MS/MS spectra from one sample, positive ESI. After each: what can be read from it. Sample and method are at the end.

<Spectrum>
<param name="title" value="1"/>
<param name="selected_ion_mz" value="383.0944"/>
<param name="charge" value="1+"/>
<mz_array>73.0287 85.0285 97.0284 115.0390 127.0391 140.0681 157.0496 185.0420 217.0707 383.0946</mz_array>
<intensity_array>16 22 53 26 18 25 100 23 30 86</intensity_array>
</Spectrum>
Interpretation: Likely formula C15H20O10 ([M+Na]+, ion C15H20NaO10+). Estimated probability 0.87. tR 58 s.
Assigned peaks: 383.0946 = precursor; 217.0707 = C9H13O6+; 185.0420 = C6H10NaO5+; 157.0496 = C7H9O4+; 127.0391 = C6H7O3+; 115.0390 = C5H7O3+; 97.0284 = C5H5O2+; 85.0285 = C4H5O2+; 73.0287 = C3H5O2+

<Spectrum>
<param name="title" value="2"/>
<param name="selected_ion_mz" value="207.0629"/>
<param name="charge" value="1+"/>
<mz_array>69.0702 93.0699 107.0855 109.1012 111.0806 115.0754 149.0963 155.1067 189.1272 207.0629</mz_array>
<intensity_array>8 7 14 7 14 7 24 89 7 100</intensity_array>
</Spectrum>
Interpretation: Ion formula probably C9H12NaO4+. tR 59 s.

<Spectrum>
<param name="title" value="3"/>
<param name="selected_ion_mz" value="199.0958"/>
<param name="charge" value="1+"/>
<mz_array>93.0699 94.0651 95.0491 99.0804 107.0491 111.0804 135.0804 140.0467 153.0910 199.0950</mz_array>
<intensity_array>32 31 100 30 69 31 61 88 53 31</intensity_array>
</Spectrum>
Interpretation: Composition C10H15O4+; not identified further. A better scan would help confirm this. Estimated probability 0.98. tR 59 s.
Assigned peaks: 199.0950 = precursor; 153.0910 = C9H13O2+ loss of CH2O2; 111.0804 = C7H11O+ loss of C3H4O3; 107.0491 = C7H7O+ loss of C3H8O3; 99.0804 = C6H11O+; 95.0491 = C6H7O+; 93.0699 = C7H9+

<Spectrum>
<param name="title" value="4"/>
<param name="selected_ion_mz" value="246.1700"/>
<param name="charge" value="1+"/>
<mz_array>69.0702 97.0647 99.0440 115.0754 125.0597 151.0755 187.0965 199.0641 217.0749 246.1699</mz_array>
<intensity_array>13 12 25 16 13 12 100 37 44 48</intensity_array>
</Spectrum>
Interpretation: Likely formula C12H24NO4 ([M]+, ion C12H24NO4+). Estimated probability 0.77. tR 59 s.
Possible structures for C12H24NO4 [M]+ (probability): 2-(6-carboxyhexanoyloxy)ethyl-trimethylazanium, C[N+](C)(C)CCOC(=O)CCCCCC(=O)O (in silico) (12%); not listed (88%)
Assigned peaks: 246.1699 = precursor; 187.0965 = C9H15O4+ loss of C3H9N; 151.0755 = C9H11O2+ loss of C3H13NO2; 125.0597 = C7H9O2+; 115.0754 = C6H11O2+; 99.0440 = C5H7O2+; 97.0647 = C6H9O+; 69.0702 = C5H9+

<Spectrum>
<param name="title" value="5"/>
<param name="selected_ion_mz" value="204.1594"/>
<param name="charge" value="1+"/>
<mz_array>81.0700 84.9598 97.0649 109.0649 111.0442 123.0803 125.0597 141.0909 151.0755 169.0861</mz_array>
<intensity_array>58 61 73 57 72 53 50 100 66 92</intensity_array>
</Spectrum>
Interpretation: Likely formula C10H18O3 ([M+NH4]+, ion C10H22NO3+). Estimated probability 0.76. tR 60 s.
Assigned peaks: 141.0909 = C8H13O2+ loss of C2H9NO; 111.0442 = C6H7O2+ loss of C4H15NO; 109.0649 = C7H9O+ loss of C3H13NO2; 97.0649 = C6H9O+; 81.0700 = C6H9+

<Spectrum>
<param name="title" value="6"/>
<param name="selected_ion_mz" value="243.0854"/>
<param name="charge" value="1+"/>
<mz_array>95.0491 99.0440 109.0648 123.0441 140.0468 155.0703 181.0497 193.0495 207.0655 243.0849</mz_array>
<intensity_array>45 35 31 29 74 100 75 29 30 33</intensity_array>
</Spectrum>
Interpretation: [M+H]+ of C11H14O6; best candidate, uncertain: 2,3-dihydroxy-1-(4-hydroxy-3,5-dimethoxyphenyl)propan-1-one, COc1cc(C(=O)C(O)CO)cc(OC)c1O. Estimated probability 0.56. tR 60 s.
Possible structures for C11H14O6 [M+H]+ (probability): 2,3-dihydroxy-1-(4-hydroxy-3,5-dimethoxyphenyl)propan-1-one, COc1cc(C(=O)C(O)CO)cc(OC)c1O (56%); methyl 2-hydroxy-2-(4-hydroxy-3,5-dimethoxyphenyl)acetate, COC(=O)C(O)c1cc(OC)c(O)c(OC)c1 (3%); not listed (41%)
Assigned peaks: 243.0849 = precursor; 207.0655 = C11H11O4+ loss of 2 H2O; 193.0495 = C10H9O4+ loss of CH6O2; 181.0497 = C9H9O4+ loss of C2H6O2; 155.0703 = C8H11O3+ loss of C3H4O3; 123.0441 = C7H7O2+; 109.0648 = C7H9O+; 99.0440 = C5H7O2+; 95.0491 = C6H7O+

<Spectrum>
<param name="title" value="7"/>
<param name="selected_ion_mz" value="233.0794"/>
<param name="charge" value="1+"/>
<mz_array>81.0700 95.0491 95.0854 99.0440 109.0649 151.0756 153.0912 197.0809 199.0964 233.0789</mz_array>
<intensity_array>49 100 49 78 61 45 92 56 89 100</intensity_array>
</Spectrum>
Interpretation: Ion formula probably C11H14NaO4+. A better scan would help confirm this. Estimated probability 0.86. tR 61 s.
Assigned peaks: 233.0789 = precursor; 197.0809 = C10H13O4+ loss of CHNa; 153.0912 = C9H13O2+ loss of C2HNaO2; 151.0756 = C9H11O2+ loss of C2H3NaO2; 109.0649 = C7H9O+; 99.0440 = C5H7O2+; 95.0854 = C7H11+; 95.0491 = C6H7O+; 81.0700 = C6H9+

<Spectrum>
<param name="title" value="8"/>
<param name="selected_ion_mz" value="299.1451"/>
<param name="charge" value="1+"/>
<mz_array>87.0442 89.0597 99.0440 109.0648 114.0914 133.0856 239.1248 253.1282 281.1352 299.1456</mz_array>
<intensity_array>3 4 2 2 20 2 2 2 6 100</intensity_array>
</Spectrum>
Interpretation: Mass differences fit H2O to 281.1352. Small ions: 89.0597 C4H9O2+, 87.0442 C4H7O2+. Ranked ion formulas (unconfirmed): C10H23N2O8+, score 0.37. tR 61 s.

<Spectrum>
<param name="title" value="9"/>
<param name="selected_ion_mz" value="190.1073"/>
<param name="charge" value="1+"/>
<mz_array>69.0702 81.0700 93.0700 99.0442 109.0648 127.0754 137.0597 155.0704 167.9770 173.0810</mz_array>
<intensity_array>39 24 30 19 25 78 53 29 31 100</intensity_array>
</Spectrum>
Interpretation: Likely formula C8H12O4 ([M+NH4]+, ion C8H16NO4+). A better scan would help confirm this. Estimated probability 0.91. tR 62 s.
Assigned peaks: 173.0810 = C8H13O4+ loss of NH3; 155.0704 = C8H11O3+ loss of H2O + NH3; 137.0597 = C8H9O2+ loss of 2 H2O + NH3; 127.0754 = C7H11O2+ loss of CH5NO2; 109.0648 = C7H9O+ loss of CH7NO3; 99.0442 = C5H7O2+ loss of C3H9NO2; 93.0700 = C7H9+ loss of CH7NO4; 81.0700 = C6H9+; 69.0702 = C5H9+

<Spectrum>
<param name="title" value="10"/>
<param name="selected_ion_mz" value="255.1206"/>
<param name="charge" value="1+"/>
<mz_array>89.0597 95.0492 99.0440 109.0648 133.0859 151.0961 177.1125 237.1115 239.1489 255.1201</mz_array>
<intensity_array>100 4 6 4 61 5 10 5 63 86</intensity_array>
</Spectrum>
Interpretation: Ion formula probably C11H20NaO5+. A better scan would help confirm this. Estimated probability 0.74. tR 62 s.
Assigned peaks: 255.1201 = precursor; 237.1115 = C11H18NaO4+ loss of H2O; 177.1125 = C8H17O4+ loss of C3H3NaO; 151.0961 = C6H15O4+; 99.0440 = C5H7O2+; 95.0492 = C6H7O+; 89.0597 = C4H9O2+

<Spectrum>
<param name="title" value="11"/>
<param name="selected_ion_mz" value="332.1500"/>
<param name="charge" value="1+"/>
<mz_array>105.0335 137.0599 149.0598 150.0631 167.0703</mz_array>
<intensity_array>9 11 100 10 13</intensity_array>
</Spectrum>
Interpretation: [M+NH4]+ of C18H18O5; best candidate, uncertain: Diethylene glycol dibenzoate, O=C(OCCOCCOC(=O)c1ccccc1)c1ccccc1. Class: Benzene and substituted derivatives. Estimated probability 0.69. tR 62 s.
Possible structures for C18H18O5 [M+NH4]+ (probability): Diethylene glycol dibenzoate, O=C(OCCOCCOC(=O)c1ccccc1)c1ccccc1 (69%); not listed (31%)
Assigned peaks: 167.0703 = C9H11O3+; 149.0598 = C9H9O2+; 137.0599 = C8H9O2+; 105.0335 = C7H5O+

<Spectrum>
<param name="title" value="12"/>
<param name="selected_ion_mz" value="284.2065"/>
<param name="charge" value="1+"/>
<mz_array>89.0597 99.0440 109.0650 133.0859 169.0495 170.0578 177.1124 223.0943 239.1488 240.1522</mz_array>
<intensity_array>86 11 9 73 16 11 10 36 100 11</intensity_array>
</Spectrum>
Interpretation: Likely formula C12H26O6 ([M+NH4]+, ion C12H30NO6+). Class: Organooxygen compounds. Estimated probability 0.86. tR 62 s.
Possible structures for C12H26O6 [M+NH4]+ (probability): 3,6,9,12,15-Pentaoxaheptadecan-1-ol, CCOCCOCCOCCOCCOCCO (54%); not listed (46%)
Assigned peaks: 239.1488 = C10H23O6+ loss of C2H7N; 109.0650 = C7H9O+; 99.0440 = C5H7O2+; 89.0597 = C4H9O2+

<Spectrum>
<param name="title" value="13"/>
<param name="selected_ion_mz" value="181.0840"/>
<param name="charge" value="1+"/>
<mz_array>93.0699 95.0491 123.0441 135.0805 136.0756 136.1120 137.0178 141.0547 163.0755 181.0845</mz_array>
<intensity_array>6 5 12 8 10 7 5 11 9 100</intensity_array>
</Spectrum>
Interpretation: Ion formula probably C10H13O3+. A better scan would help confirm this. Estimated probability 0.88. tR 63 s.
Assigned peaks: 181.0845 = precursor; 163.0755 = C10H11O2+ loss of H2O; 141.0547 = C7H9O3+ loss of C3H4; 123.0441 = C7H7O2+ loss of C3H6O; 95.0491 = C6H7O+ loss of C4H6O2; 93.0699 = C7H9+ loss of C3H4O3

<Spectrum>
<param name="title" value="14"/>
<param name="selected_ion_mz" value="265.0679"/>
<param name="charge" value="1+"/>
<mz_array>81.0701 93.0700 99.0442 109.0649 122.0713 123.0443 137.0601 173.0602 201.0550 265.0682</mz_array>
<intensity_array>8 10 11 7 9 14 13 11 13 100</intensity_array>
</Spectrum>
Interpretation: Ion formula probably C11H14NaO6+. Estimated probability 0.68. tR 64 s.
Assigned peaks: 265.0682 = precursor; 173.0602 = C11H9O2+ loss of H5NaO4; 137.0601 = C8H9O2+; 123.0443 = C7H7O2+; 109.0649 = C7H9O+; 99.0442 = C5H7O2+; 93.0700 = C7H9+; 81.0701 = C6H9+

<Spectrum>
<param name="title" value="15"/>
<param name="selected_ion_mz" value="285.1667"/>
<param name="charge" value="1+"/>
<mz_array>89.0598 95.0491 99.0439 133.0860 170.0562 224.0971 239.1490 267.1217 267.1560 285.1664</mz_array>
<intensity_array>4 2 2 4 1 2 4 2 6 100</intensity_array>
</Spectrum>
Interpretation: Mass differences fit H2O to 267.1560. Small ions: 89.0598 C4H9O2+. tR 64 s.

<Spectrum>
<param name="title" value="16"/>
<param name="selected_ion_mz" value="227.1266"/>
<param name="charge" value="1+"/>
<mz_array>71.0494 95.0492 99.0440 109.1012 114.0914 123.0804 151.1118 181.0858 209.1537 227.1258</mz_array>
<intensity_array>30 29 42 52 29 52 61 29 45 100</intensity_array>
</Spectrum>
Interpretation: Likely formula C12H18O4 ([M+H]+, ion C12H19O4+). Estimated probability 0.87. tR 64 s.
Assigned peaks: 227.1258 = precursor; 181.0858 = C10H13O3+ loss of C2H6O; 151.1118 = C10H15O+ loss of C2H4O3; 109.1012 = C8H13+; 99.0440 = C5H7O2+; 95.0492 = C6H7O+; 71.0494 = C4H7O+

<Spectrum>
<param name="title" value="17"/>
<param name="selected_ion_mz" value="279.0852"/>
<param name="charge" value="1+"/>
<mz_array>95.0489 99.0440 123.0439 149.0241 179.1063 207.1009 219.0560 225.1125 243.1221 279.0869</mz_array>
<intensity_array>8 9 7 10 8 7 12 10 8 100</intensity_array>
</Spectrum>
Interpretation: Likely formula C14H14O6 ([M+H]+, ion C14H15O6+). A better scan would help confirm this. Estimated probability 0.71. tR 65 s.
Assigned peaks: 279.0869 = precursor; 207.1009 = C12H15O3+ loss of C2O3; 179.1063 = C11H15O2+ loss of C3O4; 149.0241 = C8H5O3+; 123.0439 = C7H7O2+; 99.0440 = C5H7O2+; 95.0489 = C6H7O+

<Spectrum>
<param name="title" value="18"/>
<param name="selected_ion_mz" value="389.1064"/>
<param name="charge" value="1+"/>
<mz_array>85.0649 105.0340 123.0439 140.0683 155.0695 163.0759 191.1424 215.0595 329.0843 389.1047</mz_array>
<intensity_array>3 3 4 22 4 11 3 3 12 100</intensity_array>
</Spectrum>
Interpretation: Likely formula C14H22O11 ([M+Na]+, ion C14H22NaO11+). This ion alone may not settle the call. Estimated probability 0.91. tR 66 s.
Assigned peaks: 389.1047 = precursor; 329.0843 = C12H18NaO9+ loss of C2H4O2; 163.0759 = C10H11O2+; 155.0695 = C8H11O3+; 123.0439 = C7H7O2+; 105.0340 = C7H5O+; 85.0649 = C5H9O+

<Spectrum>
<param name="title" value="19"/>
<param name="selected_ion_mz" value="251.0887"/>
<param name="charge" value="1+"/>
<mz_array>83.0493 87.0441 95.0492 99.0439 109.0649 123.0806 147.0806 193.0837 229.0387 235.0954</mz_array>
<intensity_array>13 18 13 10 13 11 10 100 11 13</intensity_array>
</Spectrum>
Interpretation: Ion formula probably C11H16NaO5+. Estimated probability 0.59. tR 66 s.
Assigned peaks: 193.0837 = C9H14NaO3+ loss of C2H2O2; 147.0806 = C10H11O+; 109.0649 = C7H9O+; 99.0439 = C5H7O2+; 95.0492 = C6H7O+; 87.0441 = C4H7O2+; 83.0493 = C5H7O+

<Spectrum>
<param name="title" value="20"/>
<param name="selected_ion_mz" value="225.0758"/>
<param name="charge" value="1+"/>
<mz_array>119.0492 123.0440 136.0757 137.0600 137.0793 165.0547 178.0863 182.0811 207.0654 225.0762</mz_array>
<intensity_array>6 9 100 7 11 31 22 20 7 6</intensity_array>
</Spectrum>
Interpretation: Ion formula probably C11H13O5+. Some main peaks are unassigned, so the spectrum may be mixed. tR 66 s.

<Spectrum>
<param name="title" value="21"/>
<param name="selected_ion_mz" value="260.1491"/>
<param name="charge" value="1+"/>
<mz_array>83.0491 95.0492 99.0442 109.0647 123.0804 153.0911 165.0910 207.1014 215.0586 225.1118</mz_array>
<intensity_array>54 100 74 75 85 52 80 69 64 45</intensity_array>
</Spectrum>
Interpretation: Likely formula C12H18O5 ([M+NH4]+, ion C12H22NO5+). Estimated probability 0.87. tR 66 s.
Assigned peaks: 225.1118 = C12H17O4+ loss of H2O + NH3; 207.1014 = C12H15O3+ loss of 2 H2O + NH3; 165.0910 = C10H13O2+ loss of C2H9NO3; 153.0911 = C9H13O2+; 109.0647 = C7H9O+; 99.0442 = C5H7O2+; 95.0492 = C6H7O+; 83.0491 = C5H7O+

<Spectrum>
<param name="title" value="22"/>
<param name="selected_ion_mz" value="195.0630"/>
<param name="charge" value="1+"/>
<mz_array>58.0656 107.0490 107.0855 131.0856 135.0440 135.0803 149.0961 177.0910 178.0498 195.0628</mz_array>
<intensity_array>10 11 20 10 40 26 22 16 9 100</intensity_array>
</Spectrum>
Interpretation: Ion formula probably C8H12NaO4+. A better scan would help confirm this. Estimated probability 0.77. tR 67 s.
Assigned peaks: 195.0628 = precursor; 135.0440 = C8H7O2+ loss of H5NaO2; 107.0490 = C7H7O+ loss of CH5NaO3

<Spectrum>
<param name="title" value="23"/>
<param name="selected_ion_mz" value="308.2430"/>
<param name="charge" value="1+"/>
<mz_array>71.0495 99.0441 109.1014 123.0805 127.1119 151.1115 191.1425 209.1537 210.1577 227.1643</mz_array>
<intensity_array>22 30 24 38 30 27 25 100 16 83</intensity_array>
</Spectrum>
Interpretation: Likely formula C15H30O5 ([M+NH4]+, ion C15H34NO5+). Estimated probability 0.76. tR 68 s.
Assigned peaks: 227.1643 = C13H23O3+ loss of C2H11NO2; 209.1537 = C13H21O2+ loss of C2H13NO3; 191.1425 = C13H19O+; 151.1115 = C10H15O+; 127.1119 = C8H15O+; 109.1014 = C8H13+; 99.0441 = C5H7O2+; 71.0495 = C4H7O+

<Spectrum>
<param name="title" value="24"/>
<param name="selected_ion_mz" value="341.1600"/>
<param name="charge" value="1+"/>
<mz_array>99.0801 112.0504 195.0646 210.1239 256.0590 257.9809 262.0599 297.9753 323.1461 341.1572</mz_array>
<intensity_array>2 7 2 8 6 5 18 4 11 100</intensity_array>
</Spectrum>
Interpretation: Unassigned. tR 68 s.

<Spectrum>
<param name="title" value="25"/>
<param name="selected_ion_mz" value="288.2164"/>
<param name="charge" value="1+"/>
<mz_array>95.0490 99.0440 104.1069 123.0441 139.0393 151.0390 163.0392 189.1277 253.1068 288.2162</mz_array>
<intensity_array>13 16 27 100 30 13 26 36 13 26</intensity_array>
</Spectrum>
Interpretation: Ion formula probably C15H30NO4+. A better scan would help confirm this. Estimated probability 0.73. tR 69 s.
Assigned peaks: 288.2162 = precursor; 189.1277 = C13H17O+ loss of C2H13NO3; 139.0393 = C7H7O3+; 123.0441 = C7H7O2+; 104.1069 = C5H14NO+; 99.0440 = C5H7O2+; 95.0490 = C6H7O+

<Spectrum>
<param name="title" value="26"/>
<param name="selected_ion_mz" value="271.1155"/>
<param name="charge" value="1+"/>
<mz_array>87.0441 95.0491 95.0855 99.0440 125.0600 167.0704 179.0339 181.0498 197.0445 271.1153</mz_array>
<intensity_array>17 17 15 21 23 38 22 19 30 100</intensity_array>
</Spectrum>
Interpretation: Ion formula probably C11H20NaO6+. This ion alone may not settle the call. Estimated probability 0.87. tR 69 s.
Assigned peaks: 271.1153 = precursor; 167.0704 = C9H11O3+; 125.0600 = C7H9O2+; 99.0440 = C5H7O2+; 95.0855 = C7H11+; 95.0491 = C6H7O+; 87.0441 = C4H7O2+

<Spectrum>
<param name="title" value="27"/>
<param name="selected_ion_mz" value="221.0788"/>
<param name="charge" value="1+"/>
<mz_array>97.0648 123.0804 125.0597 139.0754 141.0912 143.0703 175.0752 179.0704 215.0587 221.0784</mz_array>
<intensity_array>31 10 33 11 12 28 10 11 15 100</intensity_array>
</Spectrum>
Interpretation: Ion formula probably C10H14NaO4+. Estimated probability 0.61. tR 70 s.
Possible structures for C10H14O4 [M+Na]+ (probability): 3,4-diacetylhexane-2,5-dione, CC(=O)C(C(C)=O)C(C(C)=O)C(C)=O (10%); not listed (90%)
Assigned peaks: 221.0784 = precursor; 179.0704 = C10H11O3+ loss of H3NaO; 143.0703 = C7H11O3+ loss of C3H3NaO; 141.0912 = C8H13O2+ loss of C2HNaO2; 139.0754 = C8H11O2+ loss of C2H3NaO2; 125.0597 = C7H9O2+ loss of C3H5NaO2; 97.0648 = C6H9O+

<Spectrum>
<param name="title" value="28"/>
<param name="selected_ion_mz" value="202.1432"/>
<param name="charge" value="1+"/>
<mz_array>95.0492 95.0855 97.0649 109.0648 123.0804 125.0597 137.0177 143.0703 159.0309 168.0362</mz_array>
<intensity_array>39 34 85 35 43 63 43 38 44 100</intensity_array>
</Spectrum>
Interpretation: Likely formula C10H16O3 ([M+NH4]+, ion C10H20NO3+). Estimated probability 0.81. tR 70 s.
Assigned peaks: 143.0703 = C7H11O3+ loss of C3H9N; 125.0597 = C7H9O2+ loss of C3H11NO; 109.0648 = C7H9O+ loss of C3H11NO2; 97.0649 = C6H9O+; 95.0855 = C7H11+; 95.0492 = C6H7O+

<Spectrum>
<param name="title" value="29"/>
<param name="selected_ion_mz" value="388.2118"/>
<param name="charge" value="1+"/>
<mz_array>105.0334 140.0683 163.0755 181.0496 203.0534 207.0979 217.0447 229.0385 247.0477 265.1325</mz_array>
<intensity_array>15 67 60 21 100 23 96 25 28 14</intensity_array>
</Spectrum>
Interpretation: Ion formula probably C22H30NO5+. A better scan would help confirm this. tR 70 s.

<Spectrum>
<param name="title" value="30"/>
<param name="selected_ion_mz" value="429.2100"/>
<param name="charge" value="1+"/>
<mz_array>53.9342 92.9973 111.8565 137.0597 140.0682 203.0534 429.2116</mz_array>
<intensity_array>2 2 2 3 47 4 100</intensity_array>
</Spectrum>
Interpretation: Ion formula probably C19H34NaO9+. tR 71 s.

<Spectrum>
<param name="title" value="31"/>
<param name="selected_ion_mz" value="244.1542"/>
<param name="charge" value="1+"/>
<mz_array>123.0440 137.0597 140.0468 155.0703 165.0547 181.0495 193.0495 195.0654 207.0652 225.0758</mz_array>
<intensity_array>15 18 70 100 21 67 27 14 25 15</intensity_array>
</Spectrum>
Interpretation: Likely formula C12H18O4 ([M+NH4]+, ion C12H22NO4+). Some main peaks are unassigned, so the spectrum may be mixed. tR 71 s.

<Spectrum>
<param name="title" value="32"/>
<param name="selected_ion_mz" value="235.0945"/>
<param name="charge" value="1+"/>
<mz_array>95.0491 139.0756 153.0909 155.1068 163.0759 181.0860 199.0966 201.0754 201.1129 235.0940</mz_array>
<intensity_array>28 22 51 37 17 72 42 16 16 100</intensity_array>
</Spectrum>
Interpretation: Ion formula probably C11H16NaO4+. This ion alone may not settle the call. Estimated probability 0.89. tR 71 s.
Assigned peaks: 235.0940 = precursor; 199.0966 = C10H15O4+ loss of CHNa; 181.0860 = C10H13O3+ loss of CH3NaO; 163.0759 = C10H11O2+ loss of CH5NaO2; 155.1068 = C9H15O2+ loss of C2HNaO2; 153.0909 = C9H13O2+ loss of C2H3NaO2; 139.0756 = C8H11O2+ loss of C3H5NaO2; 95.0491 = C6H7O+

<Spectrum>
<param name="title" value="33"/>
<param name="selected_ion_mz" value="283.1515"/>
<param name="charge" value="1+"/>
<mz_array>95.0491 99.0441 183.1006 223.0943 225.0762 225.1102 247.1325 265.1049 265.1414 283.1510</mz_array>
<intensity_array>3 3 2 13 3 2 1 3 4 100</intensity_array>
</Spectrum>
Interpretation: Likely formula C13H24O5 ([M+Na]+, ion C13H24NaO5+). Estimated probability 0.78. tR 72 s.
Assigned peaks: 283.1510 = precursor; 265.1414 = C13H22NaO4+ loss of H2O; 223.0943 = C10H16NaO4+ loss of C3H8O; 99.0441 = C5H7O2+; 95.0491 = C6H7O+

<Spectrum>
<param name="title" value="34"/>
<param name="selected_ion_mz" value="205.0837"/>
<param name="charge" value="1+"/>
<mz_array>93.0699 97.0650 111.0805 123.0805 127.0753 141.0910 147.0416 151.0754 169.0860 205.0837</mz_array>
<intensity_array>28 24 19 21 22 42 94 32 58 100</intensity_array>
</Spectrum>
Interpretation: Ion formula probably C10H14NaO3+. A better scan would help confirm this. Estimated probability 0.81. tR 72 s.
Assigned peaks: 205.0837 = precursor; 169.0860 = C9H13O3+ loss of CHNa; 151.0754 = C9H11O2+ loss of CH3NaO; 147.0416 = C7H8NaO2+ loss of C3H6O; 141.0910 = C8H13O2+ loss of C2HNaO; 127.0753 = C7H11O2+ loss of C3H3NaO; 111.0805 = C7H11O+ loss of C3H3NaO2; 97.0650 = C6H9O+; 93.0699 = C7H9+

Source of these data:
Species: Homo sapiens
Instrument: Q Exactive
Sample: time: day 3; extract: ethanol-water (9:1); method: C18 reverse phase, positive ESI, Q Exactive; material: oral cavity swab
Tags: SEED, untargeted metabolomics, fecal
